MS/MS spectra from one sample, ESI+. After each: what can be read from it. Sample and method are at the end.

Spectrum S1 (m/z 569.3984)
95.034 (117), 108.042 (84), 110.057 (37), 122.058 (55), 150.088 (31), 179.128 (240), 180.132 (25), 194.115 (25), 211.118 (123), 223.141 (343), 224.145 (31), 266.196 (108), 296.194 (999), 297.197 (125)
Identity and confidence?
Best ion formula, uncertain: C26H54N6NaO6+. It comes off at 578 s.
Peak assignments: m/z 108.042 C4H7NNaO+ | m/z 122.058 C5H9NNaO+ | m/z 179.128 C8H19O4+ | m/z 223.141 C10H20N2NaO2+ | m/z 296.194 C13H27N3NaO3+

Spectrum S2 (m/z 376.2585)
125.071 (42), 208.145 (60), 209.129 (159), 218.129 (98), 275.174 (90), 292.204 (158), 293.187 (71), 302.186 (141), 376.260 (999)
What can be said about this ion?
[M+H]+ of C21H33N3O3, probably CC(C)(C)C(=O)Nc1cc(NC(=O)C(C)(C)C)cc(NC(=O)C(C)(C)C)c1. Likely class: Benzene and substituted derivatives. It comes off at 568 s.
Possible structures for C21H33N3O3 [M+H]+ (probability): CC(C)(C)C(=O)Nc1cc(NC(=O)C(C)(C)C)cc(NC(=O)C(C)(C)C)c1 0.70 | not listed 0.30
Peak assignments: m/z 125.071 C6H9N2O+ | m/z 208.145 C11H18N3O+ loss of C10H16O2 | m/z 209.129 C11H17N2O2+ loss of C10H17NO | m/z 218.129 C12H16N3O+ loss of C9H18O2 | m/z 275.174 C16H23N2O2+ loss of C5H11NO | m/z 292.204 C18H28O3+• | m/z 293.187 C16H25N2O3+ loss of C5H9N | m/z 302.186 C17H24N3O2+ loss of C4H10O | m/z 376.260 C21H34N3O3+ precursor

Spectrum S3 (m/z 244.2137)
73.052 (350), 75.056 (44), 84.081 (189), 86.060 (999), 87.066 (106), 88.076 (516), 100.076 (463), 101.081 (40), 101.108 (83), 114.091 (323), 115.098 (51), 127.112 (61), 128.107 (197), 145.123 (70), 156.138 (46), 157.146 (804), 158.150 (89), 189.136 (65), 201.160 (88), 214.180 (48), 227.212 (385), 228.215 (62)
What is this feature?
Low-mass fragments fit 101.108 C5H13N2+. Ranked ion formulas (unconfirmed): C11H26N5O+ (75% of fragment height). It comes off at 561 s.

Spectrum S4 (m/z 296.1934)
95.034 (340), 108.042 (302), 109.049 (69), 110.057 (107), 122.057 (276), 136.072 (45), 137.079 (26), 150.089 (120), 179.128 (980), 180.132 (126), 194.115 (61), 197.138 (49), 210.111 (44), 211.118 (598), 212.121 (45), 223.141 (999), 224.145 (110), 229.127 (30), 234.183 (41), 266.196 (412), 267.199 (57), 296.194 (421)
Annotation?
[M+Na]+ of C13H27N3O3, probably Fragin, CCCCCCCC(=O)NCC(C(C)C)[N+]([O-])=NO. This ion alone may not settle the call. It comes off at 573 s.
Peak assignments: m/z 108.042 C4H7NNaO+ loss of C9H20N2O2 | m/z 110.057 C4H9NNaO+ loss of C9H18N2O2 | m/z 122.057 C5H9NNaO+ loss of C8H18N2O2 | m/z 150.089 C7H13NNaO+ loss of C6H14N2O2 | m/z 194.115 C9H17NNaO2+ loss of C4H10N2O | m/z 210.111 C9H17NNaO3+ loss of C4H10N2 | m/z 223.141 C10H20N2NaO2+ loss of C3H7NO | m/z 296.194 C13H27N3NaO3+ precursor

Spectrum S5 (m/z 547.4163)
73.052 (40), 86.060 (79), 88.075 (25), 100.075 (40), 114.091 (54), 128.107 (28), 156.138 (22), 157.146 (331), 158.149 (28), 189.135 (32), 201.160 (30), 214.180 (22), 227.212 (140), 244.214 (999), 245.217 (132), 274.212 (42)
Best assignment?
Best ion formula, uncertain: C26H55N6O6+. It comes off at 579 s.
Possible structures for C13H27N3O3 [2M+H]+ (probability): Fragin, CCCCCCCC(=O)NCC(C(C)C)[N+]([O-])=NO 0.30 | not listed 0.70
Peak assignments: m/z 86.060 C4H8NO+ | m/z 100.075 C5H10NO+ | m/z 114.091 C6H12NO+ | m/z 227.212 C13H27N2O+ | m/z 274.212 C13H28N3O3+

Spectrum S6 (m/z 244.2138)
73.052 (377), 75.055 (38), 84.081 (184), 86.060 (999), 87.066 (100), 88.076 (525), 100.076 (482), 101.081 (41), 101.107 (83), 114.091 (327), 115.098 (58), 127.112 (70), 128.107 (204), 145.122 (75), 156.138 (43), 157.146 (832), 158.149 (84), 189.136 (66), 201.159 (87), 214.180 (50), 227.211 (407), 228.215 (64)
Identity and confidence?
Low-mass fragments fit 101.107 C5H13N2+. It comes off at 576 s.

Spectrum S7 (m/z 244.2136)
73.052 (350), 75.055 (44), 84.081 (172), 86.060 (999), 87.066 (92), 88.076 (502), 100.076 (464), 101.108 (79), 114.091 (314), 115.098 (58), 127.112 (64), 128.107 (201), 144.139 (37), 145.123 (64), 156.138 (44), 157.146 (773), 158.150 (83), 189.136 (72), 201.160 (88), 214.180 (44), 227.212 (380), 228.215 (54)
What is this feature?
Low-mass fragments fit 101.108 C5H13N2+. Ranked ion formulas (unconfirmed): C11H26N5O+ (75% of fragment height). It comes off at 562 s.

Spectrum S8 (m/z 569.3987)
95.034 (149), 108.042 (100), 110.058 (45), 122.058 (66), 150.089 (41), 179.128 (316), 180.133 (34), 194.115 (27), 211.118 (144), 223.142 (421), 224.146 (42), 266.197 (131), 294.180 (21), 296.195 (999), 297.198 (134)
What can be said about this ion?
Best ion formula, uncertain: C26H54N6NaO6+. It comes off at 565 s.
Peak assignments: m/z 108.042 C4H7NNaO+ | m/z 110.058 C4H9NNaO+ | m/z 122.058 C5H9NNaO+ | m/z 211.118 C9H15N4O2+ | m/z 266.197 C13H24N5O+

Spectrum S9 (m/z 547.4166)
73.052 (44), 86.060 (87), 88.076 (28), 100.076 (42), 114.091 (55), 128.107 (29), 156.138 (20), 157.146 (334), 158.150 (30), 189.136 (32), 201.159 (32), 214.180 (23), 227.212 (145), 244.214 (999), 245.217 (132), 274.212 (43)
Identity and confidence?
Best ion formula, uncertain: C26H55N6O6+. It comes off at 577 s.
Possible structures for C13H27N3O3 [2M+H]+ (probability): Fragin, CCCCCCCC(=O)NCC(C(C)C)[N+]([O-])=NO 0.30 | not listed 0.70
Peak assignments: m/z 86.060 C4H8NO+ | m/z 100.076 C5H10NO+ | m/z 114.091 C6H12NO+ | m/z 227.212 C13H27N2O+ | m/z 274.212 C13H28N3O3+

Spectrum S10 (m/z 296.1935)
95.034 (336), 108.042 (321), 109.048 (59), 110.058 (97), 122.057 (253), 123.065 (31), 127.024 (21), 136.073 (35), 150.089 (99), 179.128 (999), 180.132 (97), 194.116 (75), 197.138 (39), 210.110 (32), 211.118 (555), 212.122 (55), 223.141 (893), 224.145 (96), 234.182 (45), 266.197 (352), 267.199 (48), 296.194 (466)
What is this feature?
[M+Na]+ of C13H27N3O3, probably Fragin, CCCCCCCC(=O)NCC(C(C)C)[N+]([O-])=NO. This ion alone may not settle the call. It comes off at 575 s.
Peak assignments: m/z 108.042 C4H7NNaO+ loss of C9H20N2O2 | m/z 110.058 C4H9NNaO+ loss of C9H18N2O2 | m/z 122.057 C5H9NNaO+ loss of C8H18N2O2 | m/z 150.089 C7H13NNaO+ loss of C6H14N2O2 | m/z 194.116 C9H17NNaO2+ loss of C4H10N2O | m/z 223.141 C10H20N2NaO2+ loss of C3H7NO | m/z 296.194 C13H27N3NaO3+ precursor

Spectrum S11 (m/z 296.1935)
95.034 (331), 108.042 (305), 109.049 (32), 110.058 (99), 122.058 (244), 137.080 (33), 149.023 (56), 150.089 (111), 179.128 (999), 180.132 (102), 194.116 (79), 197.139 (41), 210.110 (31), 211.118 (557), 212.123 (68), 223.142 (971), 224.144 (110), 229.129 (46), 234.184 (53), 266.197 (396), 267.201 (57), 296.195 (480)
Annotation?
[M+Na]+ of C13H27N3O3, probably Fragin, CCCCCCCC(=O)NCC(C(C)C)[N+]([O-])=NO. This ion alone may not settle the call. It comes off at 561 s.
Peak assignments: m/z 108.042 C4H7NNaO+ loss of C9H20N2O2 | m/z 110.058 C4H9NNaO+ loss of C9H18N2O2 | m/z 122.058 C5H9NNaO+ loss of C8H18N2O2 | m/z 150.089 C7H13NNaO+ loss of C6H14N2O2 | m/z 223.142 C10H20N2NaO2+ loss of C3H7NO | m/z 296.195 C13H27N3NaO3+ precursor

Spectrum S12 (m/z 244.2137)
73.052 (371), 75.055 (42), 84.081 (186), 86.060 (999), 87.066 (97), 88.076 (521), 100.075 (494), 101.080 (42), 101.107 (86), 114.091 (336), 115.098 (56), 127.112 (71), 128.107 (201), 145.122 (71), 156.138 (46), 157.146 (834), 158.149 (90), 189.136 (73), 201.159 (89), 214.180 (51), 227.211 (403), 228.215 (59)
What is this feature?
Low-mass fragments fit 115.098 C4H11N4+, 101.107 C5H13N2+. It comes off at 579 s.

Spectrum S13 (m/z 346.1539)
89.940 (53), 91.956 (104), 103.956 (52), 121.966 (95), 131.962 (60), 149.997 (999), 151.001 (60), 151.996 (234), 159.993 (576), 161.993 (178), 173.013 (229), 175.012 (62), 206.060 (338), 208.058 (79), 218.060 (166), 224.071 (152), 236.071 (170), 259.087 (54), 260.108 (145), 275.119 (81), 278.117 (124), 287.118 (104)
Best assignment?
No annotation. It comes off at 569 s.

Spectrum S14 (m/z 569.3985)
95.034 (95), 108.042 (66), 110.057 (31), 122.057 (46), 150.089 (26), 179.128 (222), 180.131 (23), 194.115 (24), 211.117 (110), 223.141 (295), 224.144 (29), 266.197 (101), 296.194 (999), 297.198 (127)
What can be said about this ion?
Best ion formula, uncertain: C26H54N6NaO6+. It comes off at 579 s.
Peak assignments: m/z 95.034 C2H7O4+ | m/z 108.042 C4H7NNaO+ | m/z 122.057 C5H9NNaO+ | m/z 179.128 C8H19O4+ | m/z 211.117 C8H19O6+ | m/z 223.141 C10H20N2NaO2+

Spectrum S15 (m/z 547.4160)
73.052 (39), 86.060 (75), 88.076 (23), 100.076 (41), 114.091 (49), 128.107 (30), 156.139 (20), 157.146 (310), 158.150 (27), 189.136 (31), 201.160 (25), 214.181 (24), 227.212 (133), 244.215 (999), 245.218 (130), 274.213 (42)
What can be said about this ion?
Best ion formula, uncertain: C26H55N6O6+. It comes off at 564 s.
Possible structures for C13H27N3O3 [2M+H]+ (probability): Fragin, CCCCCCCC(=O)NCC(C(C)C)[N+]([O-])=NO 0.30 | not listed 0.70
Peak assignments: m/z 86.060 C4H8NO+ | m/z 100.076 C5H10NO+ | m/z 114.091 C6H12NO+ | m/z 227.212 C13H27N2O+

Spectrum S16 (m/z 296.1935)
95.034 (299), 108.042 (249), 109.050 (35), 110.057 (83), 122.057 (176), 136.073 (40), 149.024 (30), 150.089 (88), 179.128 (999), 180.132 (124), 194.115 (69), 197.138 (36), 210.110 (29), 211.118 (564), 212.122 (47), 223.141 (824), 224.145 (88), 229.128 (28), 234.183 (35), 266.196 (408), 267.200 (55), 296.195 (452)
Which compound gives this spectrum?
[M+Na]+ of C13H27N3O3, probably Fragin, CCCCCCCC(=O)NCC(C(C)C)[N+]([O-])=NO. This ion alone may not settle the call. It comes off at 576 s.
Peak assignments: m/z 108.042 C4H7NNaO+ loss of C9H20N2O2 | m/z 110.057 C4H9NNaO+ loss of C9H18N2O2 | m/z 122.057 C5H9NNaO+ loss of C8H18N2O2 | m/z 150.089 C7H13NNaO+ loss of C6H14N2O2 | m/z 194.115 C9H17NNaO2+ loss of C4H10N2O | m/z 223.141 C10H20N2NaO2+ loss of C3H7NO | m/z 296.195 C13H27N3NaO3+ precursor

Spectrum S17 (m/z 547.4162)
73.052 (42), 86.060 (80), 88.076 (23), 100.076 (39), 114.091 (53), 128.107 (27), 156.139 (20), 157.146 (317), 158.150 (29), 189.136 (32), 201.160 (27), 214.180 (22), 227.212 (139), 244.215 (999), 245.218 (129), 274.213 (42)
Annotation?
Best ion formula, uncertain: C26H55N6O6+. It comes off at 563 s.
Possible structures for C13H27N3O3 [2M+H]+ (probability): Fragin, CCCCCCCC(=O)NCC(C(C)C)[N+]([O-])=NO 0.30 | not listed 0.70
Peak assignments: m/z 86.060 C4H8NO+ | m/z 114.091 C6H12NO+ | m/z 227.212 C13H27N2O+

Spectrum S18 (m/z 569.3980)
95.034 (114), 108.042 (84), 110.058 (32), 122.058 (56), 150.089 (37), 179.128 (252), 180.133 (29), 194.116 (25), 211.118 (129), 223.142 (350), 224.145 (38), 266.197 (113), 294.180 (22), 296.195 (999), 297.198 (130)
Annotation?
Best ion formula, uncertain: C26H54N6NaO6+. It comes off at 563 s.
Peak assignments: m/z 108.042 C4H7NNaO+ | m/z 122.058 C5H9NNaO+ | m/z 266.197 C13H24N5O+ | m/z 296.195 C13H27N3NaO3+

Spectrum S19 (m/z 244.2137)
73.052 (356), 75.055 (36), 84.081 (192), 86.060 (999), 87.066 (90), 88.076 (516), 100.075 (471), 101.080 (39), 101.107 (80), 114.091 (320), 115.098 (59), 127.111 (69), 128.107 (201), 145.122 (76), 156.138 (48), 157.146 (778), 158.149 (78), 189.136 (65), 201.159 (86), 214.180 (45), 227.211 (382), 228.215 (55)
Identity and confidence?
Low-mass fragments fit 101.107 C5H13N2+. It comes off at 577 s.

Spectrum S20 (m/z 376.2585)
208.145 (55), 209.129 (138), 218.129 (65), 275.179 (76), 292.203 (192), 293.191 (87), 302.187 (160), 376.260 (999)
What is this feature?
Tentatively CC(C)(C)C(=O)Nc1cc(NC(=O)C(C)(C)C)cc(NC(=O)C(C)(C)C)c1 (C21H33N3O3, [M+H]+). Likely class: Benzene and substituted derivatives. It comes off at 567 s.
Possible structures for C21H33N3O3 [M+H]+ (probability): CC(C)(C)C(=O)Nc1cc(NC(=O)C(C)(C)C)cc(NC(=O)C(C)(C)C)c1 0.70 | not listed 0.30
Peak assignments: m/z 208.145 C13H20O2+• | m/z 209.129 C11H17N2O2+ loss of C10H17NO | m/z 218.129 C12H16N3O+ loss of C9H18O2 | m/z 292.203 C18H28O3+• | m/z 302.187 C17H24N3O2+ loss of C4H10O | m/z 376.260 C21H34N3O3+ precursor

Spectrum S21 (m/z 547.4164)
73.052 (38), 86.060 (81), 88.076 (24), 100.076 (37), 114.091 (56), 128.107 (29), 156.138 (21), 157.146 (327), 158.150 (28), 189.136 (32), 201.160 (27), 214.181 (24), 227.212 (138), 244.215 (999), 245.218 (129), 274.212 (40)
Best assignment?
Best ion formula, uncertain: C26H55N6O6+. It comes off at 561 s.
Possible structures for C13H27N3O3 [2M+H]+ (probability): Fragin, CCCCCCCC(=O)NCC(C(C)C)[N+]([O-])=NO 0.30 | not listed 0.70
Peak assignments: m/z 86.060 C4H8NO+ | m/z 114.091 C6H12NO+ | m/z 227.212 C13H27N2O+ | m/z 274.212 C13H28N3O3+

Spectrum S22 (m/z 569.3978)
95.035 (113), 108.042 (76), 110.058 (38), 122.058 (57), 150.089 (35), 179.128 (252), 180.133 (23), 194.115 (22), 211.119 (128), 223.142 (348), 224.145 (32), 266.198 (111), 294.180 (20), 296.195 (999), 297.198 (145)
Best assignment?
Best ion formula, uncertain: C26H54N6NaO6+. It comes off at 564 s.
Peak assignments: m/z 108.042 C4H7NNaO+ | m/z 122.058 C5H9NNaO+ | m/z 211.119 C9H15N4O2+ | m/z 266.198 C13H24N5O+

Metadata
Sample origin: Burkholderia cenocepacia
Mass spectrometer: impact II
Preparation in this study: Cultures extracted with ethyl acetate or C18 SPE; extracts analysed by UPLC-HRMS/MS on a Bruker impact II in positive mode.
Strain: K56-2
Extract: C18 SPE
Genotype: hmgA mutant (pyomelanin-producing)
Medium: M9 minimal medium
Method: positive mode, impact II
Data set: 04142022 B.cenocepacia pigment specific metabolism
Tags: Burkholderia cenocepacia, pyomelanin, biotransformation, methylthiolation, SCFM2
